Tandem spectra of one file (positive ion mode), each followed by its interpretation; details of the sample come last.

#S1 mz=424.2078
++++ above 70% of base peak: m/z 136.0752 [C8H10NO+] / 249.1557
+++ 30-70%: m/z 406.1630 / 424.2073 [C20H30N3O7+ precursor]
++ 10-30%: m/z 72.0820 [C4H10N+] / 86.0927 / 118.0619 [C3H8N3O2+] / 120.0777 [C3H10N3O2+] / 187.0880 [C11H11N2O+] / 240.1165 / 251.1350 / 261.1404 [C18H17N2+] / 277.1536 [C15H21N2O3+]
+ below 10%: m/z 86.1008
Call: C20H30N3O7+; most likely C20H29N3O7 as [M+H]+. No structure assigned. Retention 6.1 min.
Candidates for C20H29N3O7 [M+H]+, with the chance of each: Tyr-Leu-Glu, CC(C)CC(NC(=O)C(N)Cc1ccc(O)cc1)C(=O)NC(CCC(=O)O)C(=O)O 0.14; Tyr-Ile-Glu, CCC(C)C(NC(=O)C(N)Cc1ccc(O)cc1)C(=O)NC(CCC(=O)O)C(=O)O 0.10; Leu-Tyr-Glu, CC(C)CC(N)C(=O)NC(Cc1ccc(O)cc1)C(=O)NC(CCC(=O)O)C(=O)O 0.07; CCCCC(N)C(=O)NC(Cc1ccc(O)cc1)C(=O)NC(CCC(=O)O)C(=O)O 0.05; Ile-Tyr-Glu, CCC(C)C(N)C(=O)NC(Cc1ccc(O)cc1)C(=O)NC(CCC(=O)O)C(=O)O 0.04; none of these 0.60

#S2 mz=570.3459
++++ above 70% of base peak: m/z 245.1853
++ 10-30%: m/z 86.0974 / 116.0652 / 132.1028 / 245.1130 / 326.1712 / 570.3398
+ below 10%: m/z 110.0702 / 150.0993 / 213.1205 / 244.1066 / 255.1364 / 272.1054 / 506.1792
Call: Fragments with one fitting formula: 132.1028 C6H14NO2+, 86.0974 C5H12N+. Retention 6.1 min.

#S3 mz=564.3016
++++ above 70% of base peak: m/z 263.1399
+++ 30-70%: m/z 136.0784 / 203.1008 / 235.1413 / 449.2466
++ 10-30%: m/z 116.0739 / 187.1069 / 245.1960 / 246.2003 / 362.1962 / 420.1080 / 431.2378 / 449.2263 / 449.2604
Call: Tentative composition C26H46NO12+. The call may need more than this one scan. Retention 6.1 min.

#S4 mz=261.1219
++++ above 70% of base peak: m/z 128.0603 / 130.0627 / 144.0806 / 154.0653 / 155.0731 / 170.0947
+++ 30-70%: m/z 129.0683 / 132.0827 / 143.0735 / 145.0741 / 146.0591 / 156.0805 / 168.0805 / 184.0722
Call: Formula candidates: C14H17N2O3+ 0.76. Top candidate: [M+H]+ of C14H16N2O3. Assuming C14H17N2O3+: fragments: 168.0805 C12H10N+, 156.0805 C11H10N+, 154.0653 C11H8N+, 146.0591 C9H8NO+, 144.0806 C10H10N+. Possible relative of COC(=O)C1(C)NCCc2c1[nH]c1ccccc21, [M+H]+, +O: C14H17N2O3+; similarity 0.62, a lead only. Retention 6.1 min.

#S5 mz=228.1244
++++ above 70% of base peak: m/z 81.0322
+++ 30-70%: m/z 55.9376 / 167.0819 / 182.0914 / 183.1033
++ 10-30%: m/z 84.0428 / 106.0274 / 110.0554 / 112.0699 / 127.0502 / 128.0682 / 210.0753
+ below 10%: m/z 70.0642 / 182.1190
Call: Mass differences fit CH3NO to 183.1033. Fragments with one fitting formula: 70.0642 C4H8N+. Retention 6.1 min.

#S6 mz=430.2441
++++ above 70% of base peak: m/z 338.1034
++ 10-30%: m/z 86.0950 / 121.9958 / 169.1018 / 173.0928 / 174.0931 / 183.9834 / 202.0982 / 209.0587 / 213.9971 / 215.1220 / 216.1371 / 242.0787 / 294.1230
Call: Fragments with one fitting formula: 169.1018 C13H13+. Retention 5.9 min.

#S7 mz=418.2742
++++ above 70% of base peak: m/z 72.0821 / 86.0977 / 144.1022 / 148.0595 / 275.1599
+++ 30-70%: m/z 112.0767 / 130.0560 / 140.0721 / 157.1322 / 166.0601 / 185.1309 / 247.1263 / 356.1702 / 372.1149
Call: Fragments with one fitting formula: 112.0767 C6H10NO+, 86.0977 C5H12N+, 72.0821 C4H10N+. Retention 6.0 min.

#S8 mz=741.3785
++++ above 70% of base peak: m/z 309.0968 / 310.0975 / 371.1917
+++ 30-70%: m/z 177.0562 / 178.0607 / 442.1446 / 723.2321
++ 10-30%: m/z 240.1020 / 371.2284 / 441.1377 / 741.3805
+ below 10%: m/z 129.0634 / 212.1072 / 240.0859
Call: Possibly a dimer of the ion at 371.1917. Retention 6.1 min.

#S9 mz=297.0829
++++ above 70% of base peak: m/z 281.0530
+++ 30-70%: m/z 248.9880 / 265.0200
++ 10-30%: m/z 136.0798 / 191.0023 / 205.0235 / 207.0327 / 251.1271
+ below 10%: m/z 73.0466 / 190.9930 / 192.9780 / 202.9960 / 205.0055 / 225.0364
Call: Likely siloxane background ion. Retention 6.3 min.

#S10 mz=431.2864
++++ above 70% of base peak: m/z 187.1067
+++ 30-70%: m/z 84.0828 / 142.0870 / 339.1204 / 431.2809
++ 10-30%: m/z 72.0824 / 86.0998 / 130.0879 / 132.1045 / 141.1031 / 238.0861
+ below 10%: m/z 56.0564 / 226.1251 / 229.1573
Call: Fragments with one fitting formula: 142.0870 C7H12NO2+, 141.1031 C7H13N2O+. Retention 6.0 min.

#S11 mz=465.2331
++++ above 70% of base peak: m/z 178.0866 [C10H12NO2+]
+++ 30-70%: m/z 132.0820 [C9H10N+] / 147.0720 / 291.1703 [C16H23N2O3+] / 465.2386 [C22H33N4O7+ precursor]
++ 10-30%: m/z 130.0489 / 136.0386 [C7H6NO2+] / 260.1581 / 291.1548 [C12H23N2O6+]
+ below 10%: m/z 86.0978 / 105.0733 / 130.0676 / 168.0500 [C4H10NO6+] / 319.1682
Call: Tentative composition C22H33N4O7+. The call may need more than this one scan. Retention 6.0 min.

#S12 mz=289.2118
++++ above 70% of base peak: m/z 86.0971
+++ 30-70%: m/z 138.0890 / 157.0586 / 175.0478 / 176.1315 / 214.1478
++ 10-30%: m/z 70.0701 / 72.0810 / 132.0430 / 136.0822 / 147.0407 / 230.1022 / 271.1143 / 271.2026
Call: Tentative composition C14H29N2O4+. Retention 6.2 min.

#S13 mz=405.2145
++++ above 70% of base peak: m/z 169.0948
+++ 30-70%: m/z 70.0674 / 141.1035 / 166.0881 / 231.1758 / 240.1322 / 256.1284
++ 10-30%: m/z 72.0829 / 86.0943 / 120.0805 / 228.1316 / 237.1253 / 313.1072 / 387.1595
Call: Fragments with one fitting formula: 141.1035 C7H13N2O+, 120.0805 C8H10N+. Retention 6.3 min.

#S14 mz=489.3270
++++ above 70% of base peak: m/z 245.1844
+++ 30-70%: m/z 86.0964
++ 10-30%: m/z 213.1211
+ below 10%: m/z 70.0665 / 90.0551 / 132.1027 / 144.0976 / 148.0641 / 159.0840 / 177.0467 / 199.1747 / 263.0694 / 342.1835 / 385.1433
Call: Fragments with one fitting formula: 132.1027 C6H14NO2+, 86.0964 C5H12N+, 70.0665 C4H8N+. Retention 6.1 min.

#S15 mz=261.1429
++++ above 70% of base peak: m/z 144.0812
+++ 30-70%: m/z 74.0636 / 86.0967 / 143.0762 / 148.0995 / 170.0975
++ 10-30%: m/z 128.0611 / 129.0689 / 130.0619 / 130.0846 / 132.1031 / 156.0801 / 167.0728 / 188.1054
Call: Fragments with one fitting formula: 170.0975 C12H12N+, 144.0812 C10H10N+, 132.1031 C6H14NO2+, 86.0967 C5H12N+. Formula candidates: C15H21N2S+ 0.20. Retention 6.3 min.

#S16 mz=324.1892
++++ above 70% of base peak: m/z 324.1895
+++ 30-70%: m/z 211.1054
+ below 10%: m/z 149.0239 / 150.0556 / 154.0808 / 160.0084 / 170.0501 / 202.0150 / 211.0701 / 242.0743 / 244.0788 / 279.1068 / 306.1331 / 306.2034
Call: Ion formula C14H27N3NaO4+; adduct and structure open. Another ion of the same compound would help confirm this. Retention 6.3 min.

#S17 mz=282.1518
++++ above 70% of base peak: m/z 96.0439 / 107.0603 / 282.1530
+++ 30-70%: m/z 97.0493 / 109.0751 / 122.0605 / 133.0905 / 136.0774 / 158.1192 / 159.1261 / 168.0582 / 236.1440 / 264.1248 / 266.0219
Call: No confident match or formula. Retention 6.0 min.

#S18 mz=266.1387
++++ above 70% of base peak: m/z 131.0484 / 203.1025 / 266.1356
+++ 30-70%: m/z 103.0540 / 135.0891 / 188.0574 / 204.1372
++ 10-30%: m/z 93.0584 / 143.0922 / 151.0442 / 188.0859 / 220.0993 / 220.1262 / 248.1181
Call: Fragments with one fitting formula: 143.0922 C5H11N4O+, 103.0540 C8H7+. Retention 6.1 min.

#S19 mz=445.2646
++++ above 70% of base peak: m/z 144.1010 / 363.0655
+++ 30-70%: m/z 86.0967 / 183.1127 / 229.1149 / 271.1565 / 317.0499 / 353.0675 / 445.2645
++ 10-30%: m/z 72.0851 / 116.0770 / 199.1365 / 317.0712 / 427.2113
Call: Fragments with one fitting formula: 86.0967 C5H12N+. Retention 6.0 min.

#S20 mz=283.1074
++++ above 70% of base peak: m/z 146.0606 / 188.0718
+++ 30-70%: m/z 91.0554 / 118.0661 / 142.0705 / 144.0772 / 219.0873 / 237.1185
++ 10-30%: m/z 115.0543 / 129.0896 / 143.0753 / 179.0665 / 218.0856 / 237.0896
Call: Fragments with one fitting formula: 118.0661 C8H8N+, 115.0543 C9H7+, 91.0554 C7H7+. Retention 6.2 min.

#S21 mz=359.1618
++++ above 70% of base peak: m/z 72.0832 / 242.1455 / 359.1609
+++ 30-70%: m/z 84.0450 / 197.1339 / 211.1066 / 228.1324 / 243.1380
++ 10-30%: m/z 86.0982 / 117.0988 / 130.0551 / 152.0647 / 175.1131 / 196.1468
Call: Fragments with one fitting formula: 84.0450 C4H6NO+. Retention 6.4 min.

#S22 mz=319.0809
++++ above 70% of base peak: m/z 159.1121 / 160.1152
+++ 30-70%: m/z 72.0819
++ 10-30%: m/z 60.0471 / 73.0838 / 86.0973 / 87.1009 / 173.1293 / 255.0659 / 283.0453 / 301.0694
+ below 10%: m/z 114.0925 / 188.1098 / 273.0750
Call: Mass differences fit H2O to 301.0694, CH2O2 + H2O to 255.0659. Fragments with one fitting formula: 114.0925 C6H12NO+, 86.0973 C5H12N+, 72.0819 C4H10N+. Formula candidates: C8H19N2O9S+ 0.16. Retention 6.0 min.

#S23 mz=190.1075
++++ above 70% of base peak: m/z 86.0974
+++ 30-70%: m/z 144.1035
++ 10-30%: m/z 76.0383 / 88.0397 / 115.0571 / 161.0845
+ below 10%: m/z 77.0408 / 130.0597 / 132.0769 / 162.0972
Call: Mass differences fit CH2O2 to 144.1035. Fragments with one fitting formula: 88.0397 C3H6NO2+, 86.0974 C5H12N+, 76.0383 C2H6NO2+. Retention 6.3 min.

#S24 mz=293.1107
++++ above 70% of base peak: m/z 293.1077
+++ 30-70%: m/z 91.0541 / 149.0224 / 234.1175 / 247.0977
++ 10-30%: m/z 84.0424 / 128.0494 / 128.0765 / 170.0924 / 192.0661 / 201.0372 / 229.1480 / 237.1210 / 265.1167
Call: Mass differences fit CO to 265.1167. Fragments with one fitting formula: 128.0494 C9H6N+, 91.0541 C7H7+. Retention 6.1 min.

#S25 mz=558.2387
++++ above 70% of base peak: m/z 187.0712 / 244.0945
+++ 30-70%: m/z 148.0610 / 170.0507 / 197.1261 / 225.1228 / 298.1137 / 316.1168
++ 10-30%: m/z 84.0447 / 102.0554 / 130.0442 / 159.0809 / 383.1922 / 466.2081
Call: Fragments with one fitting formula: 102.0554 C4H8NO2+, 84.0447 C4H6NO+. Retention 6.0 min.

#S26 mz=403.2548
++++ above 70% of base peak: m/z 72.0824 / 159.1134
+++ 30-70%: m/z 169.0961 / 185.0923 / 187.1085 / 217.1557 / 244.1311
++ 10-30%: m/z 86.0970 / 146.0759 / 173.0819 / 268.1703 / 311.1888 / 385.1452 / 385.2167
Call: Fragments with one fitting formula: 86.0970 C5H12N+. Retention 6.1 min.

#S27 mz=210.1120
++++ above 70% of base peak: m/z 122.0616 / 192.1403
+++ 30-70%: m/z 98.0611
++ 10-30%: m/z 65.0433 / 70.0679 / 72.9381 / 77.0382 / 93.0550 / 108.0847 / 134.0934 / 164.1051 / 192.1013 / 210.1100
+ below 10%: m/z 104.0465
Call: Ion formula C11H16NO3+; adduct and structure open. Some main peaks are unassigned, so the spectrum may be mixed. Retention 6.1 min.

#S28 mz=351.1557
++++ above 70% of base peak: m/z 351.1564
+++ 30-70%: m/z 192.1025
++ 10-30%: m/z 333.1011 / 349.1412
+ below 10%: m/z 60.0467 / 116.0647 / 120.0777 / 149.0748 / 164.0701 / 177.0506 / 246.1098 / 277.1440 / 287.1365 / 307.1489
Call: Unassigned. Retention 6.1 min.

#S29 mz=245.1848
++++ above 70% of base peak: m/z 80.0513 / 108.0438 [C6H6NO+]
+++ 30-70%: m/z 96.0438 [C5H6NO+] / 103.0536 [C8H7+] / 104.0568 / 122.0953 [C8H12N+] / 150.0903 [C9H12NO+ (C3H13NO2 lost)]
++ 10-30%: m/z 53.0416 / 68.0510 / 77.0400 / 78.0411 / 79.0551 [C6H7+] / 86.0960 [C5H12N+] / 97.0462
Call: C12H25N2O3+; most likely C12H24N2O3 as [M+H]+. No structure assigned. A better scan would help confirm this. Retention 6.0 min.

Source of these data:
Source given for the study: vinegar
Mass spectrometer: Agilent 5977B,  TripleTOF5600
Sample metadata: material: commercial vinegar
Title: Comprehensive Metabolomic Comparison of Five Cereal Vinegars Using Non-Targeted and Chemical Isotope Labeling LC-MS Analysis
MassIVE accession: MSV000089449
